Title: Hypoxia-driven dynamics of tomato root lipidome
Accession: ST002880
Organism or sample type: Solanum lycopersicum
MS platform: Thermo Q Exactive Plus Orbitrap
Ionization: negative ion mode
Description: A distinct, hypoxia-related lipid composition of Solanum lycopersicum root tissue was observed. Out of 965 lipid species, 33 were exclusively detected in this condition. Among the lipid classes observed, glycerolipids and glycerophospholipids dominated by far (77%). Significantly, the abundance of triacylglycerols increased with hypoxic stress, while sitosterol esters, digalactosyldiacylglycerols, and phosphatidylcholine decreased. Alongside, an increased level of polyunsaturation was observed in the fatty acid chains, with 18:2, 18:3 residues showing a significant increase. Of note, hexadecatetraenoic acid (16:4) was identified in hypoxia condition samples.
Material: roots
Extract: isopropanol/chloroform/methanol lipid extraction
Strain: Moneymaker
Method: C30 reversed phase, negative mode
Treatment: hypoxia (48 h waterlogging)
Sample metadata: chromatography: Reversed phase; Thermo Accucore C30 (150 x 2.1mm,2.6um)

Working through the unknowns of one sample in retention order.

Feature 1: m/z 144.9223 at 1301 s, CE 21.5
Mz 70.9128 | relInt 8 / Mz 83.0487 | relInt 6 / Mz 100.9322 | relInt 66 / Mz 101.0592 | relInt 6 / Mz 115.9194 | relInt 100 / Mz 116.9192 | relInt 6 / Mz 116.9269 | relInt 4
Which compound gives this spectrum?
Reads as inorganic or metal-containing ion.

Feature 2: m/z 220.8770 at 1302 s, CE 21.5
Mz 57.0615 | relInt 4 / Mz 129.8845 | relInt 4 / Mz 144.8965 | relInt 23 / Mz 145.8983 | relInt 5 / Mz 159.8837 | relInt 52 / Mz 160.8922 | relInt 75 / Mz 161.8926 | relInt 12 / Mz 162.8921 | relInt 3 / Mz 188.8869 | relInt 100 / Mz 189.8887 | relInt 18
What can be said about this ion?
Reads as inorganic or metal-containing ion.

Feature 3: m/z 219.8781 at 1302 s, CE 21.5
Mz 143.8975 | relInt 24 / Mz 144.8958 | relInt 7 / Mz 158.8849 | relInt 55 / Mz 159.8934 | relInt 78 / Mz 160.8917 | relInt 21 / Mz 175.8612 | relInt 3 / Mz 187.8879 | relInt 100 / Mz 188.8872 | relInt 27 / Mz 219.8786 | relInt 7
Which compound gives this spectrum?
Reads as inorganic or metal-containing ion.

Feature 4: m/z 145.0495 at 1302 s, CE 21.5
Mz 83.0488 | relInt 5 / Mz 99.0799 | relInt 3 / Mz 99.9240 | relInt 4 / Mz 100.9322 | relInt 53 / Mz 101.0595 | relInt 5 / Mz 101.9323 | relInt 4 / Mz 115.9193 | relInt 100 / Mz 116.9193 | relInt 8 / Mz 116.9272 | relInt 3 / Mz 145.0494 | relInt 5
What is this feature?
Reads as inorganic or metal-containing ion. The spectrum may be mixed.

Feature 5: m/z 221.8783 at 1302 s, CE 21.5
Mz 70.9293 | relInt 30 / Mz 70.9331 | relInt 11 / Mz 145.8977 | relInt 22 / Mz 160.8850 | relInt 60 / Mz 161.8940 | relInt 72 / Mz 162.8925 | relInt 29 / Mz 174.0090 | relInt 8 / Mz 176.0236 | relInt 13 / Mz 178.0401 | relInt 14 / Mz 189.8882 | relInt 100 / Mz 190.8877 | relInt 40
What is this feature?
Reads as inorganic or metal-containing ion.

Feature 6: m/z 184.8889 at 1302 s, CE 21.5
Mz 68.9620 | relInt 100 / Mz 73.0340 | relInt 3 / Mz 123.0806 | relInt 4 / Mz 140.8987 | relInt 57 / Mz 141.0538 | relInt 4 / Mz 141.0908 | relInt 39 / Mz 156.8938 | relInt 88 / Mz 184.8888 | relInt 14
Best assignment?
Reads as inorganic or metal-containing ion. The spectrum may be mixed.

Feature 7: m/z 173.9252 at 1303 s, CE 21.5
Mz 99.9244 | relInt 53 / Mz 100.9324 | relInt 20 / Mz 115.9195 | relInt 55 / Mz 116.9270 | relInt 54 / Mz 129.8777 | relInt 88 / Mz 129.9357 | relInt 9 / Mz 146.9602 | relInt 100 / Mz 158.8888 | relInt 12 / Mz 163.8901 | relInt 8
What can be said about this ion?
Reads as inorganic or metal-containing ion.

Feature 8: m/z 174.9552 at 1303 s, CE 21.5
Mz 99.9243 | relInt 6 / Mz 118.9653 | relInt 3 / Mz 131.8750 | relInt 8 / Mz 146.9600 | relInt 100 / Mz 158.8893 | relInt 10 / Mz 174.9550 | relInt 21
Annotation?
Reads as inorganic or metal-containing ion. This scan alone may not settle the call.

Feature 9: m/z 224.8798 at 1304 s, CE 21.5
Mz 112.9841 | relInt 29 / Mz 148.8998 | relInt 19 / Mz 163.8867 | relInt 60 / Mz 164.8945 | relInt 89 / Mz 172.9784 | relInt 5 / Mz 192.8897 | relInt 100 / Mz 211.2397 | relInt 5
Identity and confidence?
Reads as inorganic or metal-containing ion.

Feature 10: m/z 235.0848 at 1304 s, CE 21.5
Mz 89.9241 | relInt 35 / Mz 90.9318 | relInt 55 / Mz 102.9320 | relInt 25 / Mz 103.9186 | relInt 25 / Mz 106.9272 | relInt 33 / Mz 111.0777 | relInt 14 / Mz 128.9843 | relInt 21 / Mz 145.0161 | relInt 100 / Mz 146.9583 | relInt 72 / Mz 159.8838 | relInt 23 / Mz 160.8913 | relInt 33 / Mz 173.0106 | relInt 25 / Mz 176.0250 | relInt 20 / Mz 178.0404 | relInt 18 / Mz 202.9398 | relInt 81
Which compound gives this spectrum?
Reads as inorganic or metal-containing ion. This scan alone may not settle the call.

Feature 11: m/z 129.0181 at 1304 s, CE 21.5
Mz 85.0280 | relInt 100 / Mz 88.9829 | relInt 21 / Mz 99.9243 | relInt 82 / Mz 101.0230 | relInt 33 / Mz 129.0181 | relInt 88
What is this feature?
Reads as inorganic or metal-containing ion. This scan alone may not settle the call. The spectrum may be mixed.

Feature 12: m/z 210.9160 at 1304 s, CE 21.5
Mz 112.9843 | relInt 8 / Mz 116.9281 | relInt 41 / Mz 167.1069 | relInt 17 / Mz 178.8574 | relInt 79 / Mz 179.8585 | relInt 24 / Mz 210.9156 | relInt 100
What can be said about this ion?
Reads as inorganic or metal-containing ion. The spectrum may be mixed.

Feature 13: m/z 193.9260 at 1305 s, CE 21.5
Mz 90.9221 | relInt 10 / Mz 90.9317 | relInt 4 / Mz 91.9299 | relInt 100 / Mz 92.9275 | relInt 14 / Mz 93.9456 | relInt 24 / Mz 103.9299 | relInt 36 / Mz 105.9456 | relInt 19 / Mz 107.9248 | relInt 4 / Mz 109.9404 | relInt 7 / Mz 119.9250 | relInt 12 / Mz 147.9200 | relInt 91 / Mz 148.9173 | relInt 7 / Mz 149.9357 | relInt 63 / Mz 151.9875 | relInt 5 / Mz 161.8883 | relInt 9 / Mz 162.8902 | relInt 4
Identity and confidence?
Reads as inorganic or metal-containing ion.

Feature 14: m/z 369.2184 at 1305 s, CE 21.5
Mz 66.0627 | relInt 8 / Mz 72.9749 | relInt 7 / Mz 185.9668 | relInt 8 / Mz 233.1657 | relInt 63 | id C14H21N2O- / Mz 295.1821 | relInt 100 | id C19H23N2O- (loss of C3H6O2) / Mz 309.3412 | relInt 9 / Mz 346.7904 | relInt 9
Annotation?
Ion formula C22H29N2O3-; adduct and structure open. This scan alone may not settle the call.

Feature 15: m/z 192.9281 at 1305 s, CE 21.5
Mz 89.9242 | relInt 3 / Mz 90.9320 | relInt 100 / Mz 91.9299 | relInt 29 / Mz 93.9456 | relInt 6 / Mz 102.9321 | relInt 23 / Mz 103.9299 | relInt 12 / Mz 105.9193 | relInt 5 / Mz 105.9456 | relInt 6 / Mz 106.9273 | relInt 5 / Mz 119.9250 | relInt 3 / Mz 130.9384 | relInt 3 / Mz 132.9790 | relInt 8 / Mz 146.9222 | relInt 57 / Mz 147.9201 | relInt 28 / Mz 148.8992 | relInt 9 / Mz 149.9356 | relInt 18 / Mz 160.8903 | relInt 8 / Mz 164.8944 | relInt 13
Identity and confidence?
Reads as inorganic or metal-containing ion.

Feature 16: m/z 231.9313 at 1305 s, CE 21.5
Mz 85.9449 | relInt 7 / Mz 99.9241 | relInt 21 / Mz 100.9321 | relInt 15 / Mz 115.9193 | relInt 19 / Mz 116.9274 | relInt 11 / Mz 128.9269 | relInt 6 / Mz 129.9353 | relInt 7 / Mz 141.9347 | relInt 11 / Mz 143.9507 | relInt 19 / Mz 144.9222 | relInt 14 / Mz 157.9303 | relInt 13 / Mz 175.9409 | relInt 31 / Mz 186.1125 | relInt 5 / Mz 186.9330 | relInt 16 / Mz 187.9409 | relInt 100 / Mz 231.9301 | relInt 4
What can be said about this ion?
Reads as inorganic or metal-containing ion.

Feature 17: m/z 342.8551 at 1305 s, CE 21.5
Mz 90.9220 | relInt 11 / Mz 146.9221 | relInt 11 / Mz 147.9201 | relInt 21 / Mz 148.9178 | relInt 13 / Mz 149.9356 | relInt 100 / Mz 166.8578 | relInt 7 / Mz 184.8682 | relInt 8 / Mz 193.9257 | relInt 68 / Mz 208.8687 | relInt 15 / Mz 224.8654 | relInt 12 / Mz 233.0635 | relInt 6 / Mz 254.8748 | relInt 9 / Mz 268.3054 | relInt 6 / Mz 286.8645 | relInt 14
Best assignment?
Reads as inorganic or metal-containing ion.

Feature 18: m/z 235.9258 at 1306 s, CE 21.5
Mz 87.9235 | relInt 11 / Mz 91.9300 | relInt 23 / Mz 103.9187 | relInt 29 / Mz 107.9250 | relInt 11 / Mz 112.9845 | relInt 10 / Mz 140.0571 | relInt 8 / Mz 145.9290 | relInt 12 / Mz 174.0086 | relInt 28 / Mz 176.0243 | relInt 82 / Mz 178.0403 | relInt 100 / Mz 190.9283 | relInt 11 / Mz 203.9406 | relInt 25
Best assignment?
Reads as inorganic or metal-containing ion.

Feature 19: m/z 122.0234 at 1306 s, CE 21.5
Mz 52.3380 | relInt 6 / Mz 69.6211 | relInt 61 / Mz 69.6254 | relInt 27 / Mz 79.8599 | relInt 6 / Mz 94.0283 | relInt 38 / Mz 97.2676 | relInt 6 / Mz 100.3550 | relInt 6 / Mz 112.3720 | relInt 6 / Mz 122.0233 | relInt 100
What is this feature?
Reads as inorganic or metal-containing ion. This scan alone may not settle the call.

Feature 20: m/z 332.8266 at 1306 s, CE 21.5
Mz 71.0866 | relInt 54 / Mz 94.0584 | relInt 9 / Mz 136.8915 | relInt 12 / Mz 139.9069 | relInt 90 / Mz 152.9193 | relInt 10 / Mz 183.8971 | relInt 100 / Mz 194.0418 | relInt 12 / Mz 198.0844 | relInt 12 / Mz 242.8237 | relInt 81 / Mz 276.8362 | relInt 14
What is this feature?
Reads as inorganic or metal-containing ion.

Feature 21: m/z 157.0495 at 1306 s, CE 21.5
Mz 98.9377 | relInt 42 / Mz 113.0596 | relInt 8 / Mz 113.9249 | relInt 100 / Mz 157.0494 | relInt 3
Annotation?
Reads as inorganic or metal-containing ion. The spectrum may be mixed.

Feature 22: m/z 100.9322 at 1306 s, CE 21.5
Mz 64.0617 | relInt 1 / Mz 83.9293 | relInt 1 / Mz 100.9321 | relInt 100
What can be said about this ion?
Reads as inorganic or metal-containing ion. This scan alone may not settle the call.
